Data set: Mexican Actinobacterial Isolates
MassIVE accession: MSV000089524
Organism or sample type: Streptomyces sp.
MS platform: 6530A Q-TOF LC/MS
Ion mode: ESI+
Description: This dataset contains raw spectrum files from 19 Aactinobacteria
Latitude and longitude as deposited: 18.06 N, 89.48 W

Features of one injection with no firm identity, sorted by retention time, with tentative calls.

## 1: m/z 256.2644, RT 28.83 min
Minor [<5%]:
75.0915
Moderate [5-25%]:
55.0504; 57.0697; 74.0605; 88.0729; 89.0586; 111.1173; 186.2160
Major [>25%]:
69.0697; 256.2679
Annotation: Tentative formulas, best first: C16H34NO+ 0.38. By mass alone: 111.1173 C8H15+, 74.0605 C3H8NO+, 69.0697 C5H9+, 57.0697 C4H9+.

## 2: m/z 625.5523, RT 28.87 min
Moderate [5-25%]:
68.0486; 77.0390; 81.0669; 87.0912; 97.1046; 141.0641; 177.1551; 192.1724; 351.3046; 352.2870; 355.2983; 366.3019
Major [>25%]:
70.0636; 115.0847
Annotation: Likely formula C37H72N2O5 ([M+H]+, ion C37H73N2O5+). Class: Carboxylic acids and derivatives.
Candidates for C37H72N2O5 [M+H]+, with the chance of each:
- CCCCCCCCCCCCCCCC(=O)OC(CCCCCCCC)CCCCCCC(=O)NC(CCCN)C(=O)O 14%
- CCCCCCCCCCCCCCCCC(=O)OC(CCCCCCC)CCCCCCC(=O)NC(CCCN)C(=O)O 11%
- 5-amino-2-(9-decanoyloxydocosanoylamino)pentanoic acid, CCCCCCCCCCCCCC(CCCCCCCC(=O)NC(CCCN)C(=O)O)OC(=O)CCCCCCCCC 9%
- 5-amino-2-(9-undecanoyloxyhenicosanoylamino)pentanoic acid, CCCCCCCCCCCCC(CCCCCCCC(=O)NC(CCCN)C(=O)O)OC(=O)CCCCCCCCCC 8%
- 5-amino-2-(9-dodecanoyloxyicosanoylamino)pentanoic acid, CCCCCCCCCCCC(=O)OC(CCCCCCCCCCC)CCCCCCCC(=O)NC(CCCN)C(=O)O 6%
- none of these 52%
Annotated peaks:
- 366.3019 C22H40NO3+
- 355.2983 C20H39N2O3+
- 352.2870 C21H38NO3+
- 192.1724 C13H22N+
- 141.0641 C6H9N2O2+
- 115.0847 C5H11N2O+
- 87.0912 C4H11N2+
- 77.0390 C6H5+
- 70.0636 C4H8N+
- 68.0486 C4H6N+

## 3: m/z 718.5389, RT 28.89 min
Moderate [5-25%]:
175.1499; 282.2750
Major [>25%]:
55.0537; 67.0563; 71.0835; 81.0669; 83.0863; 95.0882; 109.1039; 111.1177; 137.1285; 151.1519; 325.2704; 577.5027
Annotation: The ion is C39H77NO8P+. Much of the strong signal is not assigned to this ion.

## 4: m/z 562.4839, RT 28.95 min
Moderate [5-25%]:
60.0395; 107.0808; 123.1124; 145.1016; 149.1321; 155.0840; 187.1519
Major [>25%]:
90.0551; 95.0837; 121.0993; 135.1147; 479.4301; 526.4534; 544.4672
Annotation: Tentative composition C35H64NO4+.
Annotated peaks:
- 544.4672 C35H62NO3+ (H2O lost)
- 155.0840 C12H11+
- 149.1321 C11H17+
- 145.1016 C11H13+
- 121.0993 C9H13+
- 95.0837 C7H11+
- 90.0551 C3H8NO2+

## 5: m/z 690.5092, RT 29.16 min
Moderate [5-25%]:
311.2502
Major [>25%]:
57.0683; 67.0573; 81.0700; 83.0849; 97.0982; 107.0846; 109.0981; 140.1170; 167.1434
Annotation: Likely formula C37H69O8P ([M+NH4]+, ion C37H73NO8P+). Class: Glycerophospholipids.
Annotated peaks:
- 167.1434 C11H19O+
- 107.0846 C8H11+
- 83.0849 C6H11+
- 81.0700 C6H9+
- 57.0683 C4H9+

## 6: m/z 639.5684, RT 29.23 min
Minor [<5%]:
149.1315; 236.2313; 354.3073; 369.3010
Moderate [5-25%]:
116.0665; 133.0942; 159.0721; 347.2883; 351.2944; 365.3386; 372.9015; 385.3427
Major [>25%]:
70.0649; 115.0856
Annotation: Tentatively 5-amino-2-(7-henicosanoyloxydodecanoylamino)pentanoic acid, CCCCCCCCCCCCCCCCCCCCC(=O)OC(CCCCC)CCCCCC(=O)NC(CCCN)C(=O)O or a related isomer (C38H74N2O5, [M+H]+). Class: Carboxylic acids and derivatives.
Annotated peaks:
- 385.3427 C22H45N2O3+
- 365.3386 C24H45O2+
- 347.2883 C18H39N2O4+
- 115.0856 C5H11N2O+
- 70.0649 C4H8N+

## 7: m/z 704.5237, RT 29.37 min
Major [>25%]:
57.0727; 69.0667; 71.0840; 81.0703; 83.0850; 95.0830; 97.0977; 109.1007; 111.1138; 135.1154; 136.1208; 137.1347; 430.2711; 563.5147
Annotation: Likely the lipid PE 33:1 (C38H74NO8P, [M+H]+).
Annotated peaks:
- 563.5147 C33H72O4P+ (C5H3NO4 lost)
- 430.2711 C22H41NO5P+
- 135.1154 C10H15+
- 109.1007 C8H13+
- 83.0850 C6H11+
- 81.0703 C6H9+
- 71.0840 C5H11+

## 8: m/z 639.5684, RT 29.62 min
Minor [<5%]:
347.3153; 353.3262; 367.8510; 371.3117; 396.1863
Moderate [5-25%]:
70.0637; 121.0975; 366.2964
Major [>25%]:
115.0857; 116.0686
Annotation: Likely formula C38H74N2O5 ([M+H]+, ion C38H75N2O5+). Class: Carboxylic acids and derivatives.
Candidates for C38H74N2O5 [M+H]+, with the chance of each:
- CCCCCCCCCCCCCCCCC(=O)OC(CCCCCCCCCCCCC)CC(=O)NC(CCCN)C(=O)O (in silico) 8%
- CCCCCCCCCCCCCCCCC(=O)OC(CCCCCCCC)CCCCCCC(=O)NC(CCCN)C(=O)O 3%
- CC(C)CCCCCCCCCCCCCC(=O)OC(CCCCCCCCCCC(C)C)CC(=O)NC(CCCN)C(=O)O (in silico) 3%
- none of these 86%
Annotated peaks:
- 371.3117 C22H43O4+
- 366.2964 C22H40NO3+
- 347.3153 C20H43O4+
- 121.0975 C4H13N2O2+
- 116.0686 C5H10NO2+
- 115.0857 C5H11N2O+
- 70.0637 C4H8N+
